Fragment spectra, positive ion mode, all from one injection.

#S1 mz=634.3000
76.0217 (7, C2H6NS+), 86.0965 (32, C5H12N+), 162.0216 (24, C5H8NO3S+), 179.0483 (24), 233.0588 (8), 291.1944 (16, C18H27O3+), 323.1682 (21), 348.1980 (8), 349.1833 (8), 357.1479 (16), 366.2102 (24), 367.1934 (8), 469.2336 (26), 487.2479 (100, C23H39N2O7S+)
Result: Likely formula C28H47N3O11S ([M+H]+, ion C28H48N3O11S+). Likely class: Carboxylic acids and derivatives. (p = 0.80). Retention 3.5 min.

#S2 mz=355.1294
86.0965 (23, C5H12N+), 103.0542 (22, C8H7+), 121.0648 (96, C8H9O+), 130.0651 (51, C9H8N+), 131.0492 (28, C9H7O+), 135.0803 (9, C9H11O+), 138.0550 (7, C7H8NO2+), 166.0499 (35, C8H8NO3+), 190.0862 (13, C11H12NO2+), 267.1124 (20, C16H15N2O2+ (loss of C3H4O3)), 295.1070 (91, C17H15N2O3+ (loss of C2H4O2)), 310.1069 (8, C18H16NO4+ (loss of CH3NO)), 327.1335 (49, C18H19N2O4+ (loss of CO)), 355.1289 (100, C19H19N2O5+ (precursor))
Result: Best ion formula, uncertain: C19H19N2O5+. (p = 0.51). Retention 3.3 min.

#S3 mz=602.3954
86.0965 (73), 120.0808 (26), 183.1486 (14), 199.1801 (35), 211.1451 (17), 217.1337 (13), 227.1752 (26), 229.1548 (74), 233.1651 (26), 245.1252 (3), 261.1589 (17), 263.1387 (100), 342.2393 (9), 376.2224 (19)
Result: By mass alone: 120.0808 C8H10N+, 86.0965 C5H12N+. Commonly read as 120.0808 (phenylalanine immonium), 86.0965 (leucine or isoleucine immonium), though other structures fit. Retention 3.5 min.

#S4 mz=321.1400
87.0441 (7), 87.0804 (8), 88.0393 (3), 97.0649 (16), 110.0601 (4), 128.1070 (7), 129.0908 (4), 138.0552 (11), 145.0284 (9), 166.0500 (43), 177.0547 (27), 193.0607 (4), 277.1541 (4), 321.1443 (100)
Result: By mass alone: 88.0393 C3H6NO2+, 87.0441 C4H7O2+. Retention 3.2 min.

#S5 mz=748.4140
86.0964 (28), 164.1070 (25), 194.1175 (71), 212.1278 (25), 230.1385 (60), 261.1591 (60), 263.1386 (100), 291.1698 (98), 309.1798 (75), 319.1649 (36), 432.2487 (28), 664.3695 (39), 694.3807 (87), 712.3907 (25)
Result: Losses from the precursor: 2 H2O to 712.3907, 3 H2O to 694.3807. By mass alone: 86.0964 C5H12N+. Commonly read as 86.0964 (leucine or isoleucine immonium), though other structures fit. Retention 3.2 min.

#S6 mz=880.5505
86.0965 (100, C5H12N+), 157.0972 (13, C7H13N2O2+), 183.1492 (40, C10H19N2O+), 185.0920 (14, C8H13N2O3+), 197.1283 (9, C10H17N2O2+), 211.1440 (34, C11H19N2O2+), 229.1546 (55, C11H21N2O3+), 242.1498 (30, C11H20N3O3+), 280.1649 (11, C14H22N3O3+), 298.1753 (37), 316.1862 (22), 526.3233 (40), 539.3182 (10), 652.4029 (19)
Result: Best ion formula, uncertain: C42H74N9O11+. (p = 0.57). Retention 3.4 min.

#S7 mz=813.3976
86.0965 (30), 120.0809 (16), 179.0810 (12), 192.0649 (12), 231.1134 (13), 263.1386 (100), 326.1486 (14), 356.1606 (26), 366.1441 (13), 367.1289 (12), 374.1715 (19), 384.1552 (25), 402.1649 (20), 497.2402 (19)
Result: By mass alone: 120.0809 C8H10N+, 86.0965 C5H12N+. Commonly read as 120.0809 (phenylalanine immonium), 86.0965 (leucine or isoleucine immonium), though other structures fit. Retention 3.2 min.

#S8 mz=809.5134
86.0965 (71, C5H12N+), 143.1179 (24, C7H15N2O+), 157.0972 (21, C7H13N2O2+), 171.1128 (18, C8H15N2O2+), 183.1492 (82, C10H19N2O+), 185.0921 (24, C8H13N2O3+), 211.1442 (65, C11H19N2O2+), 229.1547 (100, C11H21N2O3+), 280.1652 (26, C14H22N3O3+), 298.1754 (83), 316.1864 (40), 468.2816 (16), 526.3234 (69, C25H44N5O7+), 581.3659 (42)
Result: Best ion formula, uncertain: C39H69N8O10+. (p = 0.56). Retention 3.4 min.

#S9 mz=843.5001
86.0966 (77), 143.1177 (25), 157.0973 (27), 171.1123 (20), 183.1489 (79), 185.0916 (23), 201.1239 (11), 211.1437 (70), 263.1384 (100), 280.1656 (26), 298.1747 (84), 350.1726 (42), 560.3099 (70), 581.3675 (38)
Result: By mass alone: 86.0966 C5H12N+. Commonly read as 86.0966 (leucine or isoleucine immonium), though other structures fit. Retention 3.5 min.

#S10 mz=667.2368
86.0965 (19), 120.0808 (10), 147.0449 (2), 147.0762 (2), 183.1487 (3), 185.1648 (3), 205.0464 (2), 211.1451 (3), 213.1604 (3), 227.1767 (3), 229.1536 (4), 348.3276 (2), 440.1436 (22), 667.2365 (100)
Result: By mass alone: 147.0762 C5H11N2O3+, 120.0808 C8H10N+, 86.0965 C5H12N+. Commonly read as 120.0808 (phenylalanine immonium), 86.0965 (leucine or isoleucine immonium), though other structures fit. Retention 3.5 min.

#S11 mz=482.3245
83.0856 (4, C6H11+), 86.0965 (2, C5H12N+), 95.0604 (1, C5H7N2+), 95.0855 (3, C7H11+), 109.1012 (8, C8H13+), 110.0713 (29, C5H8N3+), 119.0858 (3, C9H11+), 137.0960 (6, C9H13O+), 155.1069 (2, C9H15O2+), 156.0769 (18, C6H10N3O2+), 173.1171 (6, C9H17O3+), 208.0971 (2, C11H14NO3+), 436.3169 (15, C24H42N3O4+ (loss of CH2O2)), 482.3230 (100, C25H44N3O6+ (precursor))
Result: Best ion formula, uncertain: C25H44N3O6+. Likely class: Carboxylic acids and derivatives. A better scan would help confirm this. (p = 0.73). Retention 3.5 min.

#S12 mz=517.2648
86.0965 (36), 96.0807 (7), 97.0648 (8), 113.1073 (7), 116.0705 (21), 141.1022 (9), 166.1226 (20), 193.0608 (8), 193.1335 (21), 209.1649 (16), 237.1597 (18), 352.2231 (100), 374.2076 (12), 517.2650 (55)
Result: By mass alone: 116.0705 C5H10NO2+, 113.1073 C6H13N2+, 96.0807 C6H10N+, 86.0965 C5H12N+. Commonly read as 86.0965 (leucine or isoleucine immonium), though other structures fit. Retention 3.3 min.

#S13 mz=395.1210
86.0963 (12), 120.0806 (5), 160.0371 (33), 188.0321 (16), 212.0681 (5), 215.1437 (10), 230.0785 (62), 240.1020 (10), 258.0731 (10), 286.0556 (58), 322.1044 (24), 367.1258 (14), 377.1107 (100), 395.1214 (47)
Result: Losses from the precursor: H2O to 377.1107, CO to 367.1258. Tentative formulas, best first: C14H24N2O9P+ (score 0.59, explains 93%); C19H20N2NaO6+ (score 0.11, explains 90%). Top candidate: [M+H]+ of C14H23N2O9P. Assuming C14H24N2O9P+: main product ions: 377.1107 C14H22N2O8P+, 367.1258 C13H24N2O8P+, 322.1044 C12H21NO7P+, 258.0731 C7H17NO7P+, 230.0785 C6H17NO6P+, 212.0681 C6H15NO5P+, 188.0321 C3H11NO6P+, 160.0371 C2H11NO5P+, 120.0806 C8H10N+, 86.0963 C5H12N+. Retention 3.4 min.

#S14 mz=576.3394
86.0965 (100, C5H12N+), 120.0807 (73, C8H10N+), 173.1281 (17, C8H17N2O2+), 183.1492 (58, C10H19N2O+), 207.1128 (28, C11H15N2O2+), 211.1441 (56, C11H19N2O2+), 217.1337 (72, C13H17N2O+), 229.1546 (87, C11H21N2O3+), 235.1077 (33, C12H15N2O3+), 245.1278 (39, C14H17N2O2+), 263.1388 (77, C14H19N2O3+), 358.2131 (20, C20H28N3O3+), 463.2544 (21, C23H35N4O6+), 463.2903 (19, C24H39N4O5+)
Result: Likely formula C29H45N5O7 ([M+H]+, ion C29H46N5O7+). Likely class: Polypeptides. A better scan would help confirm this. (p = 0.91). Retention 3.2 min.

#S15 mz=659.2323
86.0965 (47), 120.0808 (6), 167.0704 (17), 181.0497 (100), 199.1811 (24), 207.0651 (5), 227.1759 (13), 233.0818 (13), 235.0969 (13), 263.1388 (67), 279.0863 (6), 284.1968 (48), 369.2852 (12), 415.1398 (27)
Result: By mass alone: 120.0808 C8H10N+, 86.0965 C5H12N+. Commonly read as 86.0965 (leucine or isoleucine immonium), though other structures fit. Retention 3.4 min.

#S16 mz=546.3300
86.0965 (32, C5H12N+), 120.0808 (4, C8H10N+), 143.1179 (13, C7H15N2O+), 171.1129 (9, C8H15N2O2+), 217.1336 (3), 229.1548 (3), 263.1388 (100, C14H19N2O3+), 284.1967 (3), 376.2252 (6)
Result: Likely formula C28H43N5O6 ([M+H]+, ion C28H44N5O6+). (p = 0.86). Retention 3.3 min.

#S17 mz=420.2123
86.0965 (100, C5H12N+), 130.0863 (5, C6H12NO2+), 132.1019 (36, C6H14NO2+), 138.0550 (11, C7H8NO2+), 140.1069 (12, C8H14NO+), 150.0548 (4, C8H8NO2+), 166.0499 (13, C8H8NO3+), 182.1540 (10, C11H20NO+), 193.0608 (37, C9H9N2O3+), 227.1758 (5, C12H23N2O2+), 228.1596 (8, C12H22NO3+), 255.1702 (61, C13H23N2O3+), 261.1234 (4, C14H17N2O3+), 420.2130 (87, C21H30N3O6+ (precursor))
Result: Best ion formula, uncertain: C21H30N3O6+. (p = 0.51). Retention 3.2 min.

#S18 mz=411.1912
89.1073 (3), 117.0335 (3), 119.0491 (2), 145.0284 (26, C9H5O2+), 147.0440 (35, C9H7O2+ coumaroyl acylium), 177.0547 (100, C10H9O3+ feruloyl acylium), 218.1177 (7, C13H16NO2+), 235.1441 (29, C13H19N2O2+), 248.1280 (3), 265.1544 (23, C14H21N2O3+), 411.1915 (4, C23H27N2O5+ (precursor))
Result: [M+H]+ of C23H26N2O5, probably COc1cc(C=CC(=O)NCCCCNC(=O)C=Cc2ccc(O)cc2)ccc1O. Likely class: Cinnamic acids and derivatives. (p = 0.73). Retention 3.2 min.
Chance of each structure for C23H26N2O5 [M+H]+: 0.73 COc1cc(C=CC(=O)NCCCCNC(=O)C=Cc2ccc(O)cc2)ccc1O; 0.04 Coumaroyl feruloylputrescine, COc1cc(C=CC(=O)N(CCCCN)C(=O)C=Cc2ccc(O)cc2)ccc1O; 0.23 none of these

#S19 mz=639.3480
86.0965 (8, C5H12N+), 120.0807 (4, C8H10N+), 123.0526 (3, C4H8N2NaO+), 183.1490 (4, C10H19N2O+), 264.1323 (4), 282.1411 (8), 349.2200 (11), 377.2142 (5), 395.2265 (13), 474.2678 (9), 492.2789 (27), 621.3360 (11, C31H46N6NaO6+ (loss of H2O)), 622.3237 (5, C31H45N5NaO7+ (loss of NH3)), 639.3483 (100, C31H48N6NaO7+ (precursor))
Result: Likely formula C31H48N6O7 ([M+Na]+, ion C31H48N6NaO7+). Likely class: Polypeptides. This ion alone may not settle the call. (p = 0.87). Retention 3.2 min.

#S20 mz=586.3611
86.0964 (32, C5H12N+), 98.0601 (4), 126.0551 (3), 166.0860 (2), 183.1491 (36, C10H19N2O+), 211.1440 (41, C11H19N2O2+), 217.1335 (3), 229.1549 (3), 263.1386 (100, C14H19N2O3+), 306.2168 (3), 324.2278 (11, C17H30N3O3+), 376.2229 (8, C20H30N3O4+), 473.2745 (3), 586.3610 (21, C31H48N5O6+ (precursor))
Result: Tentatively CC(C)CC(N)C(=O)N1CCCC1C(=O)NC(CC(C)C)C(=O)N1CCCC1C(=O)NC(Cc1ccccc1)C(=O)O or a related isomer (C31H47N5O6, [M+H]+). (p = 0.52). Retention 3.3 min.
Chance of each structure for C31H47N5O6 [M+H]+: 0.34 CC(C)CC(N)C(=O)N1CCCC1C(=O)NC(CC(C)C)C(=O)N1CCCC1C(=O)NC(Cc1ccccc1)C(=O)O; 0.66 none of these

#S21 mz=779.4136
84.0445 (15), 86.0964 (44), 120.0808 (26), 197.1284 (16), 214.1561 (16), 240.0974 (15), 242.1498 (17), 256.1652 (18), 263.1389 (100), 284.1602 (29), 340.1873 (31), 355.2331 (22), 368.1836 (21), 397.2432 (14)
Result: By mass alone: 120.0808 C8H10N+, 86.0964 C5H12N+, 84.0445 C4H6NO+. Commonly read as 120.0808 (phenylalanine immonium), 86.0964 (leucine or isoleucine immonium), though other structures fit. Retention 3.2 min.

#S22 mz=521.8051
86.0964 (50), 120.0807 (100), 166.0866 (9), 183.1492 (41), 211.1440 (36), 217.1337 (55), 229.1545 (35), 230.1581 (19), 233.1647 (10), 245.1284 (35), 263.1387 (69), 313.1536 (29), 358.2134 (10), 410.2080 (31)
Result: By mass alone: 120.0807 C8H10N+, 86.0964 C5H12N+. Commonly read as 120.0807 (phenylalanine immonium), 86.0964 (leucine or isoleucine immonium), though other structures fit. Retention 3.3 min.

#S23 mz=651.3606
86.0965 (17, C5H12N+), 128.1069 (16, C7H14NO+), 199.1804 (3), 212.1278 (7, C11H18NO3+), 229.1548 (4), 230.1393 (5, C11H20NO4+), 241.1908 (10, C13H25N2O2+), 248.1487 (5, C11H22NO5+), 263.1386 (100, C14H19N2O3+), 269.1854 (8, C14H25N2O3+), 305.1842 (2), 325.2119 (6, C17H29N2O4+)
Result: Best ion formula, uncertain: C32H51N4O10+. (p = 0.69). Retention 3.4 min.

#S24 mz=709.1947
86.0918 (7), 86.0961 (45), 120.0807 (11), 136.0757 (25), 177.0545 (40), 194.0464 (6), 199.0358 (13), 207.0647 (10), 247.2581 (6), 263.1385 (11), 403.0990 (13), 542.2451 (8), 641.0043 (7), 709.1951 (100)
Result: By mass alone: 120.0807 C8H10N+, 86.0961 C5H12N+. Commonly read as 120.0807 (phenylalanine immonium), 86.0961 (leucine or isoleucine immonium), though other structures fit. Retention 3.3 min.

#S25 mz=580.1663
91.0543 (3), 119.0492 (8, C8H7O+), 140.0682 (19), 147.0440 (10, C9H7O2+), 175.0390 (41, C10H7O3+), 177.0546 (3), 194.0448 (14, C9H8NO4+), 207.0653 (100, C11H11O4+), 351.1075 (6, C17H19O8+), 369.1179 (3)
Result: Likely formula C26H29NO14 ([M+H]+, ion C26H30NO14+). Likely class: Cinnamic acids and derivatives. (p = 0.75). Retention 3.2 min.

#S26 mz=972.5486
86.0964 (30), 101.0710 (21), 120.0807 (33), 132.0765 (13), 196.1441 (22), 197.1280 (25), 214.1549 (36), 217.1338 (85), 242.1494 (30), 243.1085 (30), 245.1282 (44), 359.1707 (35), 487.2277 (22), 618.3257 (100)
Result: By mass alone: 120.0807 C8H10N+, 101.0710 C4H9N2O+, 86.0964 C5H12N+. Commonly read as 120.0807 (phenylalanine immonium), 86.0964 (leucine or isoleucine immonium), though other structures fit. Retention 3.2 min.

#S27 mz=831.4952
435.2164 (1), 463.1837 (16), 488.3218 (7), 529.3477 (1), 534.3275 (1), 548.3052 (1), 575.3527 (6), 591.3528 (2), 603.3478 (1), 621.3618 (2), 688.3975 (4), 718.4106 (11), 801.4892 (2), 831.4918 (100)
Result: Losses from the precursor: CH2O to 801.4892. Retention 3.4 min.

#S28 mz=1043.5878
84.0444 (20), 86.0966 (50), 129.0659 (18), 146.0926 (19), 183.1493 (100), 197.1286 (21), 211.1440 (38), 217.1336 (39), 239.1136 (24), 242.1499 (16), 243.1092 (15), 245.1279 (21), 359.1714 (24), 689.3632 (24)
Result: By mass alone: 86.0966 C5H12N+, 84.0444 C4H6NO+. Commonly read as 86.0966 (leucine or isoleucine immonium), 84.0444 (glutamate or glutamine fragment), though other structures fit. Retention 3.2 min.

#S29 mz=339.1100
81.0337 (7, C5H5O+), 109.0285 (5, C6H5O2+), 117.0336 (4), 145.0284 (36, C9H5O2+), 177.0546 (100, C10H9O3+), 195.0653 (2), 321.0969 (11, C16H17O7+ (loss of H2O))
Result: Tentatively HY-N2723, COc1cc(C=CC(=O)OCC2OC(O)C(O)C(O)C2O)ccc1O or a related isomer (C16H20O9, [M+H-H2O]+). Likely class: Cinnamic acids and derivatives. (p = 0.51). Retention 3.3 min.
Chance of each structure for C16H20O9 [M+H-H2O]+: 0.19 HY-N2723, COc1cc(C=CC(=O)OCC2OC(O)C(O)C(O)C2O)ccc1O; 0.14 Feruloyl Hexoside, COc1cc(C=CC(=O)OC2OC(CO)C(O)C(O)C2O)ccc1O; 0.67 none of these

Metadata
Source: Zea mays, Bacillus subtilis
Instrument: Q-Exactive
Preparation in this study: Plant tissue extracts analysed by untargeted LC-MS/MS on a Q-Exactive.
Sample: material: seed; time: time point T3
Data set: Corn Time Laps II
Repository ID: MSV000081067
